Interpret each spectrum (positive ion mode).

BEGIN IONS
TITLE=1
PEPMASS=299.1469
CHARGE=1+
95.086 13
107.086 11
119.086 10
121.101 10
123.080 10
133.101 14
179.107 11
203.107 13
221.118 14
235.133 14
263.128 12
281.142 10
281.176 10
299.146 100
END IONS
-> Likely formula C13H24O6 ([M+Na]+, ion C13H24NaO6+). This ion alone may not settle the call. Elutes at 6.6 min.
Peak assignments: 299.146 = C13H24NaO6+ precursor; 221.118 = C13H17O3+ (loss of H7NaO3); 203.107 = C13H15O2+ (loss of H9NaO4); 179.107 = C11H15O2+; 133.101 = C10H13+; 123.080 = C8H11O+; 121.101 = C9H13+; 119.086 = C9H11+; 107.086 = C8H11+; 95.086 = C7H11+

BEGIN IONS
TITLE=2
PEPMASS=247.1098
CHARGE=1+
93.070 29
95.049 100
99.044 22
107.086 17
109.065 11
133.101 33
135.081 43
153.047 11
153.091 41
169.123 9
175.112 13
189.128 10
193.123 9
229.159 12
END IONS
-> Likely formula C13H14N2O3 ([M+H]+, ion C13H15N2O3+). Elutes at 6.6 min.
Peak assignments: 175.112 = C12H15O+ (loss of CN2O2); 153.091 = C9H13O2+ (loss of C4H2N2O); 135.081 = C9H11O+; 133.101 = C10H13+; 109.065 = C7H9O+; 107.086 = C8H11+; 99.044 = C5H7O2+; 95.049 = C6H7O+; 93.070 = C7H9+

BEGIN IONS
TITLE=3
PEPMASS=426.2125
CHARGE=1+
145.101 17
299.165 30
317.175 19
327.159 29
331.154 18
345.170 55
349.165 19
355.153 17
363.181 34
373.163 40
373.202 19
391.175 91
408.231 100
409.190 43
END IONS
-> Likely formula C21H28O8 ([M+NH4]+, ion C21H32NO8+). Elutes at 6.6 min.
Peak assignments: 391.175 = C21H27O7+ (loss of H2O + NH3); 363.181 = C20H27O6+ (loss of CH5NO2); 349.165 = C19H25O6+ (loss of C2H7NO2); 345.170 = C20H25O5+ (loss of CH7NO3); 331.154 = C19H23O5+ (loss of C2H9NO3); 327.159 = C20H23O4+ (loss of CH9NO4); 317.175 = C19H25O4+; 299.165 = C19H23O3+; 145.101 = C11H13+

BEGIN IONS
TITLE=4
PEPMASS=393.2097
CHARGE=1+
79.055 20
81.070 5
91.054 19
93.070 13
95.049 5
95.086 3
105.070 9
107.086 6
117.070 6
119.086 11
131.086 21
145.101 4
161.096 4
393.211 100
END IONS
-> Candidate ion formulas, none certain: C22H33O4S+ (score 0.78, explains 96%). Assuming C22H33O4S+: fragment formulas: 161.096 C11H13O+, 145.101 C11H13+, 131.086 C10H11+, 119.086 C9H11+, 117.070 C9H9+, 107.086 C8H11+, 105.070 C8H9+, 95.086 C7H11+, 95.049 C6H7O+, 93.070 C7H9+, 91.054 C7H7+, 81.070 C6H9+, 79.055 C6H7+. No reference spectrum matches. Elutes at 6.7 min.

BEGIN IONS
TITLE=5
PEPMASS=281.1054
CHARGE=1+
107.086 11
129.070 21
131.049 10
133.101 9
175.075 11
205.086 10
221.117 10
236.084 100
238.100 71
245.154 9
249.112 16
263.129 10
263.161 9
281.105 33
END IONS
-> Ion formula probably C14H18ClN2O2+. Elutes at 6.7 min.
Peak assignments: 281.105 = C14H18ClN2O2+ precursor; 238.100 = C13H17ClNO+ (loss of HNCO); 236.084 = C13H15ClNO+ (loss of CH3NO); 175.075 = C11H11O2+; 133.101 = C10H13+; 131.049 = C9H7O+; 129.070 = C10H9+; 107.086 = C8H11+

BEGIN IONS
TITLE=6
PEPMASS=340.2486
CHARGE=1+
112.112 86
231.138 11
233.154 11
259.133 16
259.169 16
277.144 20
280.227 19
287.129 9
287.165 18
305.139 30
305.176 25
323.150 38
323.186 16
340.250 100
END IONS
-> Ion formula probably C19H34NO4+. Elutes at 6.7 min.

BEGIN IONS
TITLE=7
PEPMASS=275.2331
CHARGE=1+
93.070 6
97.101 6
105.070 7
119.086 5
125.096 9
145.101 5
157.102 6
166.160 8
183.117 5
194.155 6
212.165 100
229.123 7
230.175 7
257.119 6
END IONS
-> Likely formula C14H27NO3 ([M+NH4]+, ion C14H31N2O3+). A better scan would help confirm this. Elutes at 6.7 min.
Peak assignments: 230.175 = C12H24NO3+ (loss of C2H7N); 212.165 = C12H22NO2+ (loss of C2H9NO); 166.160 = C11H20N+; 145.101 = C11H13+; 125.096 = C8H13O+; 119.086 = C9H11+; 105.070 = C8H9+; 97.101 = C7H13+; 93.070 = C7H9+
Candidates for C14H27NO3 [M+NH4]+, with the chance of each: 12-(dimethylamino)-12-oxododecanoic acid, CN(C)C(=O)CCCCCCCCCCC(=O)O, p=0.22; 12-(ethylamino)-12-oxododecanoic acid, CCNC(=O)CCCCCCCCCCC(=O)O, p=0.19; N-Lauroylglycine, CCCCCCCCCCCC(=O)NCC(=O)O, p=0.03; not listed, p=0.56

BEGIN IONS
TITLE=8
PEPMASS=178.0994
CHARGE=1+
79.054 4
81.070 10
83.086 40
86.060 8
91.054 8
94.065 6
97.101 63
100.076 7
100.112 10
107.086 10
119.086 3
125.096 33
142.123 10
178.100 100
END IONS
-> [M+H]+ of C8H16ClNO; best candidate, uncertain: 8-chlorooctanamide, NC(=O)CCCCCCCCl. Class: Fatty Acyls. Elutes at 6.8 min.
Peak assignments: 178.100 = C8H17ClNO+ precursor; 142.123 = C8H16NO+ (loss of HCl); 100.112 = C6H14N+ (loss of C2H3ClO); 100.076 = C5H10NO+ (loss of C3H7Cl); 97.101 = C7H13+ (loss of CH4ClNO); 86.060 = C4H8NO+ (loss of C4H9Cl); 83.086 = C6H11+ (loss of C2H6ClNO); 81.070 = C6H9+ (loss of C2H8ClNO); 79.054 = C6H7+ (loss of C2H10ClNO)
Candidates for C8H16ClNO [M+H]+, with the chance of each: 8-chlorooctanamide, NC(=O)CCCCCCCCl, p=0.64; not listed, p=0.36

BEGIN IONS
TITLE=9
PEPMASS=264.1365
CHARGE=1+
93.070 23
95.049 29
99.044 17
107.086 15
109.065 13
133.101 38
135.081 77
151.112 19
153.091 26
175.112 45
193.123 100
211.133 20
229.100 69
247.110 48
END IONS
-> Ion formula probably C12H23ClNO3+. Elutes at 6.8 min.
Peak assignments: 247.110 = C12H20ClO3+ (loss of NH3); 229.100 = C12H18ClO2+ (loss of H2O + NH3); 153.091 = C9H13O2+; 151.112 = C10H15O+; 135.081 = C9H11O+; 133.101 = C10H13+; 109.065 = C7H9O+; 107.086 = C8H11+; 99.044 = C5H7O2+; 95.049 = C6H7O+; 93.070 = C7H9+

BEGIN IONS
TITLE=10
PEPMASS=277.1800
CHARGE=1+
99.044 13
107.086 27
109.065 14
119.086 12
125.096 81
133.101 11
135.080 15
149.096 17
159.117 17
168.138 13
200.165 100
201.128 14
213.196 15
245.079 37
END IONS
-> Likely formula C17H24O3 ([M+H]+, ion C17H25O3+). Elutes at 6.8 min.
Peak assignments: 201.128 = C14H17O+ (loss of C3H8O2); 159.117 = C12H15+; 149.096 = C10H13O+; 135.080 = C9H11O+; 133.101 = C10H13+; 125.096 = C8H13O+; 119.086 = C9H11+; 109.065 = C7H9O+; 107.086 = C8H11+; 99.044 = C5H7O2+

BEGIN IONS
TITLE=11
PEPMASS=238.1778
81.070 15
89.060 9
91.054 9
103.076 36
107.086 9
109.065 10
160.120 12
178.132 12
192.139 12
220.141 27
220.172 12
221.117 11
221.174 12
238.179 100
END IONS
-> Composition C12H25NNaO2+; not identified further. This ion alone may not settle the call. Elutes at 6.9 min.

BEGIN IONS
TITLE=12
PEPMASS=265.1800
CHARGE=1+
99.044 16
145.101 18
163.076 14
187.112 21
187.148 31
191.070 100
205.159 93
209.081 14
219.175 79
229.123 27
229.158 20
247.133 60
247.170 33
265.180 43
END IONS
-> Composition C16H25O3+; not identified further. Elutes at 6.9 min.
Peak assignments: 265.180 = C16H25O3+ precursor; 247.170 = C16H23O2+ (loss of H2O); 229.158 = C16H21O+ (loss of 2 H2O); 219.175 = C15H23O+ (loss of CH2O2); 205.159 = C14H21O+ (loss of C2H4O2); 187.148 = C14H19+ (loss of C2H6O3); 187.112 = C13H15O+ (loss of C3H10O2); 163.076 = C10H11O2+; 145.101 = C11H13+; 99.044 = C5H7O2+

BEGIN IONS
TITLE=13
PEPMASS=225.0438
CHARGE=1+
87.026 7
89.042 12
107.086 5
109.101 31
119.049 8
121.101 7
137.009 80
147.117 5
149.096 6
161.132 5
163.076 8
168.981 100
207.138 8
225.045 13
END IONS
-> Mass differences fit C4H8 to 168.981. No formula scored well. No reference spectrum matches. Elutes at 6.9 min.

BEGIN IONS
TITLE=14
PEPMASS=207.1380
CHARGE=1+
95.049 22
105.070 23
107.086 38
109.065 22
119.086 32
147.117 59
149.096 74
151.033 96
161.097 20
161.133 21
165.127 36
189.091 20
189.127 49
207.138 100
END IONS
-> Composition C13H19O2+; not identified further. Elutes at 6.9 min.
Peak assignments: 207.138 = C13H19O2+ precursor; 189.127 = C13H17O+ (loss of H2O); 165.127 = C11H17O+ (loss of C2H2O); 161.133 = C12H17+ (loss of CH2O2); 161.097 = C11H13O+ (loss of C2H6O); 149.096 = C10H13O+ (loss of C3H6O); 147.117 = C11H15+ (loss of C2H4O2); 119.086 = C9H11+ (loss of C4H8O2); 109.065 = C7H9O+ (loss of C6H10O); 107.086 = C8H11+; 105.070 = C8H9+; 95.049 = C6H7O+

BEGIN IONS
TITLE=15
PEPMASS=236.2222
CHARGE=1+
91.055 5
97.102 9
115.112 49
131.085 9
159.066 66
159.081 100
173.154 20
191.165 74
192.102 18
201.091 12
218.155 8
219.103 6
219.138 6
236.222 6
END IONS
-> Mass differences fit C2H7N to 191.165. No formula scored well. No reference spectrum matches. Elutes at 7.0 min.

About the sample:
Source given for the study: environmental samples
Instrument: Q Exactive
Sample: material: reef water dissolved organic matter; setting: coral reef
Data set: Moorea2021 Diel PearlJam Recharge
Keywords: Coral reefs, DOM
MassIVE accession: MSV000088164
